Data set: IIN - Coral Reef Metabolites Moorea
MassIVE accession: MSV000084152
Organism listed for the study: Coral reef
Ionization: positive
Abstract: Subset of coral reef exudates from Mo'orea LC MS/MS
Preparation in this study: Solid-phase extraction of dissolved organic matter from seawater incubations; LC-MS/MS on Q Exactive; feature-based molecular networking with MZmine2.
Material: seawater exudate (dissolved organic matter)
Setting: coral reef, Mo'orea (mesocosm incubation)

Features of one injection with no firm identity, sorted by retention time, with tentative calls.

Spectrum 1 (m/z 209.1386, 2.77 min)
89.0598;55 = C4H9O2+
103.0755;100 = C5H11O2+ (*CCOCCOC)
121.0860;2
133.0860;19 = C6H13O3+ (loss of C3H8O2)
135.0808;2
147.1017;5 = C7H15O3+ (*CCOCCOCCOC)
149.0962;3
163.0752;2
191.0891;3
Call: Likely COCCOCCOCCOCCO (C9H20O5, [M+H]+). Likely class: Organooxygen compounds. Confidence 0.82.
Candidates for C9H20O5 [M+H]+, with the chance of each: COCCOCCOCCOCCO: 82%; other: 18%

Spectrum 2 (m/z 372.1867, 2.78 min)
87.0443;37 = C4H7O2+
97.0286;27 = C5H5O2+
99.0442;22 = C5H7O2+
101.0598;87 = C5H9O2+
105.0700;16 = C8H9+
111.0441;26 = C6H7O2+
115.0391;15 = C5H7O3+
121.0285;19 = C7H5O2+
127.0391;100 = C6H7O3+
129.0547;21 = C6H9O3+
131.0706;14 = C6H11O3+
139.0391;22 = C7H7O3+
143.0702;13 = C7H11O3+
155.0341;39 = C7H7O4+
155.1545;31
161.0812;14 = C7H13O4+
163.0393;23 = C9H7O3+
177.0546;20 = C10H9O3+
181.0497;15 = C9H9O4+
195.0652;19 = C10H11O4+
223.0606;23
225.0762;18 = C11H13O5+
237.0761;15
255.0860;40 = C12H15O6+
273.0949;16
323.1341;42 = C13H23O9+ (loss of CH7NO)
337.0924;14
337.1259;13
Call: C14H30NO10+; most likely C14H26O10 as [M+NH4]+. No structure assigned. Confidence 0.90.

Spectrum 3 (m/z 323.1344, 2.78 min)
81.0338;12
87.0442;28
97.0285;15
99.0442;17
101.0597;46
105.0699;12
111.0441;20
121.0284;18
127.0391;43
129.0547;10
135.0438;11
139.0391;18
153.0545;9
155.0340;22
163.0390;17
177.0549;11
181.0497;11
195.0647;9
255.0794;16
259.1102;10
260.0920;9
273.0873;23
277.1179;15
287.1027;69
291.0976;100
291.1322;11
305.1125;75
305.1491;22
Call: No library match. No confident formula. Low-mass fragments fit 129.0547 C6H9O3+, 127.0391 C6H7O3+, 111.0441 C6H7O2+, 105.0699 C8H9+, 101.0597 C5H9O2+, 99.0442 C5H7O2+, 97.0285 C5H5O2+, 87.0442 C4H7O2+, 81.0338 C5H5O+.

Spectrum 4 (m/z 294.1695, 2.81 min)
84.0810;1 = C5H10N+
85.0284;1 = C4H5O2+
96.0808;4 = C6H10N+
126.0549;1 = C6H8NO2+
129.0548;1 = C6H9O3+
165.0914;1 = C10H13O2+
168.0660;1 = C8H10NO3+
179.1067;4 = C11H15O2+
194.0817;1 = C10H12NO3+
202.1234;1 = C13H16NO+ (loss of C3H8O3)
216.1022;1 = C13H14NO2+ (loss of C3H10O2)
220.1342;1 = C13H18NO2+ (loss of C3H6O2)
230.1009;2
230.1547;3 = C15H20NO+ (loss of CH2O2 + H2O)
234.1499;1 = C14H20NO2+ (loss of C2H4O2)
248.1295;1
248.1650;3 = C15H22NO2+ (loss of CH2O2)
258.1142;1
262.0349;5
262.1278;2
276.0502;1
276.0869;1
276.1242;4
276.1598;6 = C16H22NO3+ (loss of H2O)
277.0844;1
277.1190;2
280.0456;2
294.1701;100 = precursor
Call: The ion is C16H24NO4+. This scan alone may not settle the call. Confidence 0.90.

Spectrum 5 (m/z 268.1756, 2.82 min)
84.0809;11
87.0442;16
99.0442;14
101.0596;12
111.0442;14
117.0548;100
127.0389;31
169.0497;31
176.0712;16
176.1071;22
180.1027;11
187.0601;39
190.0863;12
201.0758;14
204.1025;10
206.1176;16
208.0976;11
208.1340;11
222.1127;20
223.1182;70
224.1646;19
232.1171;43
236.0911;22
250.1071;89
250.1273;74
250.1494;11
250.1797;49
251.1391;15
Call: Best ion formula, uncertain: C11H26NO6+. This scan alone may not settle the call.

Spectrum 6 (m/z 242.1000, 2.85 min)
96.0806;2 = C6H10N+
98.0600;2 = C5H8NO+
107.0851;2 = C8H11+
110.0602;7 = C6H8NO+
111.0436;2 = C6H7O2+
112.0753;2 = C6H10NO+
117.0548;5 = C5H9O3+
118.0579;2
119.0593;4
124.0756;2 = C7H10NO+
128.0701;2 = C6H10NO2+
136.0758;2 = C8H10NO+
150.0914;10 = C9H12NO+ (loss of H5NaO4)
156.1018;3 = C8H14NO2+ (loss of CH3NaO3)
168.0656;2 = C8H10NO3+ (loss of CH7NaO2)
182.0818;4 = C9H12NO3+ (loss of H5NaO2)
182.1173;2
196.0974;4
196.1328;2
200.0919;2 = C9H14NO4+ (loss of H3NaO)
210.0769;4
210.1125;3
224.0920;4
224.1258;3
224.1628;3
225.0755;2
225.1255;4
242.0995;100 = precursor
Call: Best ion formula, uncertain: C9H17NNaO5+. This scan alone may not settle the call. Confidence 0.71.

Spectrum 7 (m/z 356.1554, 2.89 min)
83.0493;31 = C5H7O+
85.0286;53 = C4H5O2+
87.0441;31 = C4H7O2+
99.0441;42 = C5H7O2+
101.0598;36 = C5H9O2+
111.0442;48 = C6H7O2+
113.0234;25 = C5H5O3+
113.0599;23 = C6H9O2+
127.0392;96 = C6H7O3+
130.1591;100
139.0394;28 = C7H7O3+
143.0702;25 = C7H11O3+
155.0341;71 = C7H7O4+
169.0498;39 = C8H9O4+
179.0340;94 = C9H7O4+
181.0495;24 = C9H9O4+
197.0444;31
211.0595;23 = C10H11O5+
229.0694;48
239.0547;84 = C11H11O6+
257.0639;40
271.0816;55 = C12H15O7+ (loss of CH11NO3)
307.1039;23
320.1140;25
321.0973;38
321.1338;25
338.1252;53
339.1086;48
Call: Best ion formula, uncertain: C13H26NO10+. This scan alone may not settle the call. Confidence 0.82.

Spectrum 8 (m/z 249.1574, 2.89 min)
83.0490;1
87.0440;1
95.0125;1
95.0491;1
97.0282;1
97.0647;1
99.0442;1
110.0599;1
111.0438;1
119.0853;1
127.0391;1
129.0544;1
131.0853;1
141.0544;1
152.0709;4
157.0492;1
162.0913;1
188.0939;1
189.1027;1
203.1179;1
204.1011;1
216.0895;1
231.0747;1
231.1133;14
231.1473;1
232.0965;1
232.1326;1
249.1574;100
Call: The ion is C12H22N2NaO2+. This ion alone may not settle the call.

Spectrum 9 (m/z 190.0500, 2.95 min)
75.0443;5
98.0602;2
120.0809;13
162.0551;100 = C9H8NO2+ (loss of CO)
190.0499;77 = precursor
Call: Tentatively Kynurenic acid, O=C(O)c1cc(=O)c2ccccc2[nH]1 (C10H7NO3, [M+H]+). Confidence 0.61.
Candidates for C10H7NO3 [M+H]+, with the chance of each: Kynurenic acid, O=C(O)c1cc(=O)c2ccccc2[nH]1: 61%; 8-hydroxy-2-quinolinecarboxylic acid, O=C(O)c1ccc2cccc(O)c2n1: 5%; other: 34%

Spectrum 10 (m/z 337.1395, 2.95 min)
85.0285;4 = C4H5O2+
109.0648;4 = C7H9O+
110.0602;4 = C6H8NO+
111.0440;4 = C6H7O2+
124.0758;4 = C7H10NO+
157.1013;3 = C12H13+
185.0966;3 = C13H13O+
220.0979;4 = C12H14NO3+
259.1094;5
261.1229;4 = C14H17N2O3+ (loss of C2H4O3)
263.1024;4 = C13H15N2O4+ (loss of C3H6O2)
273.1199;5 = C12H19NO6+•
274.1064;4
277.1175;9 = C14H17N2O4+ (loss of C2H4O2)
287.1024;6 = C15H15N2O4+ (loss of CH6O2)
291.1328;10
292.1181;4 = C15H18NO5+ (loss of CH3NO)
293.1492;5 = C15H21N2O4+ (loss of CO2)
301.1145;5
302.1030;3 = C16H16NO5+ (loss of H2O + NH3)
305.1131;13 = C15H17N2O5+ (loss of CH4O)
305.1493;5
319.0898;6
319.1284;29 = C16H19N2O5+ (loss of H2O)
319.1653;12
320.1145;9
320.1571;4
337.1393;100 = precursor
Call: Best ion formula, uncertain: C16H21N2O6+. Confidence 0.81.

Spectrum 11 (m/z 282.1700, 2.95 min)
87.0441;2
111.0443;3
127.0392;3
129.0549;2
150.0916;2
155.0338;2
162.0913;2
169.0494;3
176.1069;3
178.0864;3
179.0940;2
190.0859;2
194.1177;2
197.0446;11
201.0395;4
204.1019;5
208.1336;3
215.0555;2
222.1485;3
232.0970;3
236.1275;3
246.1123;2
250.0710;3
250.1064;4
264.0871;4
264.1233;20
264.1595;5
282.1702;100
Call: C15H24NO4+; most likely C15H23NO4 as [M+H]+. No structure assigned.

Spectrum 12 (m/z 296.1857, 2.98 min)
83.0492;1 = C5H7O+
95.0492;10 = C6H7O+
97.0650;2 = C6H9O+
109.0648;1 = C7H9O+
113.0597;1 = C6H9O2+
119.0856;1 = C9H11+
125.0597;1 = C7H9O2+
127.0391;1 = C6H7O3+
139.0754;6 = C8H11O2+
141.0547;1 = C7H9O3+
165.0912;5 = C10H13O2+
183.1016;6 = C10H15O3+
190.0850;2
206.1177;1 = C12H16NO2+ (loss of C4H10O2)
218.0829;2
222.1493;2 = C13H20NO2+ (loss of C3H6O2)
232.0974;2
236.0922;1
236.1646;2 = C14H22NO2+ (loss of C2H4O2)
250.1071;2
260.0930;1
260.1263;2
264.0844;2
278.1029;5
278.1398;5
278.1754;3 = C16H24NO3+ (loss of H2O)
279.1347;3
296.1855;100 = precursor
Call: Best ion formula, uncertain: C16H26NO4+. Confidence 0.80.

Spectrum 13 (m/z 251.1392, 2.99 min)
105.0698;2 = C8H9+
107.0857;2 = C8H11+
119.0856;2 = C9H11+
121.0650;2 = C8H9O+
124.0759;2 = C7H10NO+
136.0760;5 = C8H10NO+
140.0711;3 = C7H10NO2+
145.1010;3 = C11H13+
147.0803;2 = C10H11O+
150.0777;38
153.1388;6 = C9H17N2+ (loss of C4H2O3)
159.0811;3 = C11H11O+ (loss of C2H8N2O2)
161.0965;2 = C11H13O+ (loss of C2H6N2O2)
162.0914;2 = C10H12NO+ (loss of C3H7NO2)
173.0963;2 = C12H13O+ (loss of CH6N2O2)
177.0909;2 = C11H13O2+ (loss of C2H6N2O)
178.0868;2 = C10H12NO2+ (loss of C3H7NO)
191.0824;2 = C10H11N2O2+ (loss of C3H8O)
205.0859;2 = C12H13O3+ (loss of CH6N2)
205.1340;3 = C12H17N2O+ (loss of CH2O2)
206.1183;4 = C12H16NO2+ (loss of CH3NO)
207.1134;2 = C11H15N2O2+ (loss of C2H4O)
215.1184;31 = C13H15N2O+ (loss of 2 H2O)
219.1139;5 = C12H15N2O2+ (loss of CH4O)
233.0925;4
233.1291;25 = C13H17N2O2+ (loss of H2O)
234.1125;4 = C13H16NO3+ (loss of NH3)
251.1398;100 = precursor
Call: C13H19N2O3+; most likely C13H18N2O3 as [M+H]+. No structure assigned. Confidence 0.71.

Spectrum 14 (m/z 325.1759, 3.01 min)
108.0809;4 = C7H10N+
124.0759;10 = C7H10NO+
136.0759;39 = C8H10NO+
153.1025;24 = C8H13N2O+
155.0703;7 = C8H11O3+
173.0961;6 = C12H13O+
205.1003;4
215.1066;4 = C14H15O2+
218.1180;10 = C13H16NO2+
247.1110;4
247.1455;4
248.0914;4 = C13H14NO4+ (loss of C3H11NO)
250.1441;5 = C14H20NO3+ (loss of C2H5NO2)
261.1204;5
262.1076;7 = C14H16NO4+ (loss of C2H9NO)
265.1172;6
275.1015;4
278.1390;18 = C15H20NO4+ (loss of CH5NO)
279.1328;9
280.1180;4 = C14H18NO5+ (loss of C2H7N)
289.1117;4
290.1014;5
293.1138;11
293.1507;9 = C15H21N2O4+ (loss of CH4O)
307.1284;24
307.1648;13 = C16H23N2O4+ (loss of H2O)
308.1135;10
325.1780;100 = precursor
Call: Best ion formula, uncertain: C16H25N2O5+. Confidence 0.60.

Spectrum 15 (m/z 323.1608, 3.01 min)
95.0493;4 = C6H7O+
109.0649;3 = C7H9O+
123.0805;3 = C8H11O+
124.0757;2 = C7H10NO+
137.0950;12
157.1019;2 = C12H13+
161.0963;2 = C11H13O+
234.1125;3 = C13H16NO3+ (loss of C3H7NO2)
245.1301;2
259.0998;3
260.0916;2 = C14H14NO4+ (loss of C2H9NO)
261.1248;3
263.1048;4
263.1382;3
273.0919;4
273.1223;5
277.1172;8
278.1028;3 = C14H16NO5+ (loss of C2H7N)
278.1390;4 = C15H20NO4+ (loss of CH3NO)
279.1351;3 = C14H19N2O4+ (loss of C2H4O)
287.1365;2
291.0974;10
291.1341;10 = C15H19N2O4+ (loss of CH4O)
305.1125;12
305.1491;18 = C16H21N2O4+ (loss of H2O)
306.0972;4
306.1357;6
323.1614;100 = precursor
Call: Best ion formula, uncertain: C16H23N2O5+. This scan alone may not settle the call. Confidence 0.80.

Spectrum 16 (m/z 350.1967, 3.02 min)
83.0493;1 = C5H7O+
84.0445;1 = C4H6NO+
97.0285;1 = C5H5O2+
101.0599;2 = C5H9O2+
110.0601;1 = C6H8NO+
111.0441;2 = C6H7O2+
112.0759;2 = C6H10NO+
124.1125;2 = C8H14N+
126.0550;1 = C6H8NO2+
138.0550;2 = C7H8NO2+
138.0916;1 = C8H12NO+
139.0392;1 = C7H7O3+
140.0708;1 = C7H10NO2+
149.0603;1 = C9H9O2+
152.0710;1 = C8H10NO2+
190.1076;12 = C8H16NO4+
290.1440;1
304.1197;1
305.1498;1
314.1757;2 = C19H24NO3+ (loss of 2 H2O)
315.1031;1
318.1431;1
332.1156;3
332.1534;2
332.1886;9
333.1079;1
333.1457;3
350.1969;100 = precursor
Call: Best ion formula, uncertain: C19H28NO5+. This scan alone may not settle the call. Confidence 0.82.

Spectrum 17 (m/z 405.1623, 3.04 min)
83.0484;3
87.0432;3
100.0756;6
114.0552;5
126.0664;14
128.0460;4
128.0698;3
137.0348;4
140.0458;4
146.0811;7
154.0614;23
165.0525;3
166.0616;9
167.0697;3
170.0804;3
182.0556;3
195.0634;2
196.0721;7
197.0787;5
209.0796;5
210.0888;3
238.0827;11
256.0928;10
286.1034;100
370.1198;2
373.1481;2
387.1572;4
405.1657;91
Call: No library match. Tentative formulas, best first: C15H25N4O9+ (score 0.39, explains 93%). Low-mass fragments fit 154.0614 C6H8N3O2+, 146.0811 C6H12NO3+, 126.0664 C5H8N3O+, 100.0756 C5H10NO+.

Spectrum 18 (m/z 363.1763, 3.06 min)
82.0652;15 = C5H8N+
86.0602;22 = C4H8NO+
97.0761;15 = C5H9N2+
98.0602;15 = C5H8NO+
110.0601;26 = C6H8NO+
111.0441;18 = C6H7O2+
113.0596;17 = C6H9O2+
124.0756;17 = C7H10NO+
134.0601;54 = C8H8NO+
135.0442;96 = C8H7O2+
152.0709;16 = C8H10NO2+
162.0551;31 = C9H8NO2+
176.0703;21 = C10H10NO2+
194.0814;93 = C10H12NO3+
195.0650;100 = C10H11O4+
235.1078;26 = C12H15N2O3+
236.0921;90 = C12H14NO4+
253.1184;57 = C12H17N2O4+
254.1019;38 = C12H16NO5+
271.1308;15
281.1146;18 = C13H17N2O5+ (loss of C2H10O3)
295.1300;28 = C14H19N2O5+ (loss of CH8O3)
299.1252;38 = C13H19N2O6+ (loss of C2H8O2)
313.1415;34
327.0967;24
331.1543;66
345.1055;26
345.1452;39
Call: C15H27N2O8+; most likely C15H26N2O8 as [M+H]+. No structure assigned. Confidence 0.80.

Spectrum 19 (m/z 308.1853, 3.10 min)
82.0653;1 = C5H8N+
83.0493;1 = C5H7O+
85.0287;2 = C4H5O2+
88.0758;2 = C4H10NO+
101.0600;3 = C5H9O2+
111.0443;3 = C6H7O2+
113.0597;1 = C6H9O2+
124.0759;2 = C7H10NO+
126.0550;2 = C6H8NO2+
139.0391;1 = C7H7O3+
140.0706;3 = C7H10NO2+
150.0553;1 = C8H8NO2+
152.0705;4 = C8H10NO2+
166.0863;1 = C9H12NO2+
169.0499;2 = C8H9O4+
182.0814;2 = C9H12NO3+
194.0815;3 = C10H12NO3+
212.0913;3 = C10H14NO4+ (loss of C7H12)
226.1074;2 = C11H16NO4+ (loss of C6H10)
244.1170;4
258.1340;1
262.1057;1
276.1443;10
290.1031;3
290.1402;3
290.1752;3 = C17H24NO3+ (loss of H2O)
291.1340;2
308.1855;100 = precursor
Call: Best ion formula, uncertain: C17H26NO4+. This scan alone may not settle the call. Confidence 0.73.
